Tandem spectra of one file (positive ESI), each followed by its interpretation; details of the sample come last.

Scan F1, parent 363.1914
above 60% of base peak | 74.0972 [C4H12N+]
25-60% | 102.1283 [C6H16N+] / 113.0602 [C6H9O2+] / 363.1961 [C19H27N2O5+ precursor]
5-25% | 102.0555 [C4H8NO2+] / 146.0966 [C10H12N+] / 158.0968 [C11H12N+] / 202.1227 [C13H16NO+] / 214.1075 [C10H16NO4+ (*C1(C(=O)OC)CCN(CCC(=O)O)CC1)] / 247.1443 [C14H19N2O2+] / 259.1806 [C16H23N2O+] / 303.1708 [C17H23N2O3+ (loss of C2H4O2)] / 331.1656 [C18H23N2O4+ (loss of CH4O)]
below 5% | 59.0612 [C2H7N2+] / 88.1128 [C5H14N+] / 112.8961
ID: [M+H]+ of C19H26N2O5, probably Remifentanil Acid, CCC(=O)N(c1ccccc1)C1(C(=O)OC)CCN(CCC(=O)O)CC1. Likely class: Piperidines. Estimated probability 0.83. Observed at 0.7 min.
Possible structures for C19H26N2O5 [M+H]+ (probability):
Remifentanil Acid, CCC(=O)N(c1ccccc1)C1(C(=O)OC)CCN(CCC(=O)O)CC1, p=0.83
something else, p=0.17

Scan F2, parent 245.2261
above 60% of base peak | 245.2265 [C18H29+ precursor]
25-60% | 62.0609 / 133.1013 [C10H13+]
5-25% | 67.0550 [C5H7+] / 81.0707 [C6H9+] / 84.9604 / 91.0546 [C7H7+] / 93.0705 [C7H9+] / 95.0863 [C7H11+] / 105.0704 [C8H9+] / 107.0860 [C8H11+] / 109.1016 [C8H13+] / 119.0859 [C9H11+] / 121.1015 [C9H13+] / 147.1173 [C11H15+ (loss of C7H14)] / 161.1328 [C12H17+ (loss of C6H12)] / 163.1479 [C12H19+ (loss of C6H10)] / 175.1485 [C13H19+ (loss of C5H10)]
ID: Composition C18H29+; not identified further. Estimated probability 1.00. Observed at 1.1 min.
Possible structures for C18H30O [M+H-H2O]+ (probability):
octadeca-7,9,12,15-tetraen-6-ol, CCC=CCC=CCC=CC=CC(O)CCCCC, p=0.44
octadeca-3,6,10,12-tetraen-9-ol, CCC=CCC=CCC(O)C=CC=CCCCCC, p=0.06
octadeca-4,6,9,12-tetraen-3-ol, CCCCCC=CCC=CCC=CC=CC(O)CC, p=0.04
something else, p=0.46

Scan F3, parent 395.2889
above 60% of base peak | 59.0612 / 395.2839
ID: By mass alone: 59.0612 C2H7N2+. Formula candidates: C22H39N2O4+ (67% of fragment height). Observed at 2.4 min.

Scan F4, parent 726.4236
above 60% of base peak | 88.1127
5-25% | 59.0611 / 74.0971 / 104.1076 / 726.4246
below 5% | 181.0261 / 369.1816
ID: By mass alone: 104.1076 C5H14NO+, 88.1127 C5H14N+, 74.0971 C4H12N+, 59.0611 C2H7N2+. Observed at 1.5 min.

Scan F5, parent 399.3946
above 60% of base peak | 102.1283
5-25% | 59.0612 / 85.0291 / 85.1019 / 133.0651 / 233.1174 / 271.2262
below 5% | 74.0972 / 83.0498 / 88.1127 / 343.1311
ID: Formula candidates: C24H51N2O2+ (74% of fragment height). Top candidate: [M+H]+ of C24H50N2O2. Under C24H51N2O2+: peaks explained: 102.1283 C6H16N+, 88.1127 C5H14N+, 85.1019 C6H13+, 85.0291 C4H5O2+, 83.0498 C5H7O+, 74.0972 C4H12N+, 59.0612 C2H7N2+. Observed at 1.1 min.

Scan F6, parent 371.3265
above 60% of base peak | 74.0972 [C4H12N+]
25-60% | 268.2635 [C17H34NO+]
5-25% | 59.0612 [C2H7N2+] / 85.0291 [C4H5O2+] / 269.2670
below 5% | 315.1361
ID: Best ion formula, uncertain: C21H43N2O3+. Estimated probability 0.80. Observed at 1.1 min.

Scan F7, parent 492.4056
above 60% of base peak | 102.1283
5-25% | 59.0613 / 85.1019 [C6H13+] / 149.0232 [C8H5O3+]
ID: Best ion formula, uncertain: C30H54NO4+. Estimated probability 0.81. Observed at 2.7 min.

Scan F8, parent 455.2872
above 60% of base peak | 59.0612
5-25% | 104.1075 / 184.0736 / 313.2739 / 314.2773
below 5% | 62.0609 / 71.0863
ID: By mass alone: 104.1075 C5H14NO+, 59.0612 C2H7N2+. Observed at 1.6 min.

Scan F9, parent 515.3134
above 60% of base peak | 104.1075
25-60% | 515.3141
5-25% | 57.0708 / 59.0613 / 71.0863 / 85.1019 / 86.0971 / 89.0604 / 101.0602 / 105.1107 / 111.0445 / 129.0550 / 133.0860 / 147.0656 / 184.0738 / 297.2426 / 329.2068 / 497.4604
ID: By mass alone: 104.1075 C5H14NO+, 89.0604 C4H9O2+, 86.0971 C5H12N+, 85.1019 C6H13+, 71.0863 C5H11+, 59.0613 C2H7N2+, 57.0708 C4H9+. Formula candidates: C26H47N2O6S+ (86% of fragment height). Observed at 1.5 min.

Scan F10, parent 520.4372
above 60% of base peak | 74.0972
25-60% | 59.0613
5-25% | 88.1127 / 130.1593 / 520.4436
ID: By mass alone: 130.1593 C8H20N+, 88.1127 C5H14N+, 74.0972 C4H12N+, 59.0613 C2H7N2+. Observed at 3.6 min.

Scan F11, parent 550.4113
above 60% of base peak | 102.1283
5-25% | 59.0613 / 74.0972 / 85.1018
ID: By mass alone: 102.1283 C6H16N+, 85.1018 C6H13+, 74.0972 C4H12N+, 59.0613 C2H7N2+. Observed at 3.0 min.

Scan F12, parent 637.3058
above 60% of base peak | 337.0241 [C11H15O8P2+] / 581.2427 [C29H43O8P2+ (loss of C4H8)] / 621.3125 / 637.3046 [C33H51O8P2+ precursor]
25-60% | 57.0707 [C4H9+] / 83.0499 [C5H7O+] / 147.1171 [C11H15+] / 393.0864 [C15H23O8P2+] / 525.1814 [C25H35O8P2+]
5-25% | 59.0611 / 91.9292 / 184.0736 / 239.0468 / 433.1560 [C19H31O7P2+] / 469.1193 [C21H27O8P2+] / 526.1876 / 565.2474 [C29H43O7P2+ (loss of C4H8O)] / 582.2473
ID: Best ion formula, uncertain: C33H51O8P2+. Estimated probability 0.77. Observed at 2.0 min.

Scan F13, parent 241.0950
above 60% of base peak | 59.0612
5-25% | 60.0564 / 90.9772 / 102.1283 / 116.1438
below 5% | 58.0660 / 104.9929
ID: By mass alone: 102.1283 C6H16N+, 59.0612 C2H7N2+. Formula candidates: C7H18N2O5P+ (72% of fragment height). Observed at 0.7 min.

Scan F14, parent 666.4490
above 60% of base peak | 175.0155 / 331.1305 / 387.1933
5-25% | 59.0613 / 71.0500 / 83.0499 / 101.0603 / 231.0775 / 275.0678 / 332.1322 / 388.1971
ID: By mass alone: 83.0499 C5H7O+, 71.0500 C4H7O+, 59.0613 C2H7N2+. Observed at 1.0 min.

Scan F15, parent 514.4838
above 60% of base peak | 57.0708 [C4H9+] / 59.0612 / 71.0863 [C5H11+]
25-60% | 85.1019 [C6H13+] / 101.0603 [C5H9O2+] / 111.0444 [C6H7O2+] / 129.0550 [C6H9O3+]
5-25% | 74.0972 / 83.0498 [C5H7O+] / 88.1130 / 99.1176 [C7H15+] / 147.0654 [C6H11O4+] / 297.2433 / 311.2579 / 315.2541 [C18H35O4+] / 497.4586 [C31H61O4+ (loss of NH3)]
ID: Likely formula C31H60O4 ([M+NH4]+, ion C31H64NO4+). Likely class: Fatty Acyls. Estimated probability 0.98. Observed at 2.2 min.
Possible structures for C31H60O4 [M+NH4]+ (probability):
1-O-dodecyl 6-O-tridecyl hexanedioate, CCCCCCCCCCCCCOC(=O)CCCCC(=O)OCCCCCCCCCCCC, p=0.11
CC(C)CCCCCCCCCCOC(=O)CCCCC(=O)OCCCCCCCCCC(C)C (in silico), p=0.04
something else, p=0.85

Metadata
Organism or sample type: Homo sapiens
Material: plasma
Extract: chloroform/methanol (2:1)
Study: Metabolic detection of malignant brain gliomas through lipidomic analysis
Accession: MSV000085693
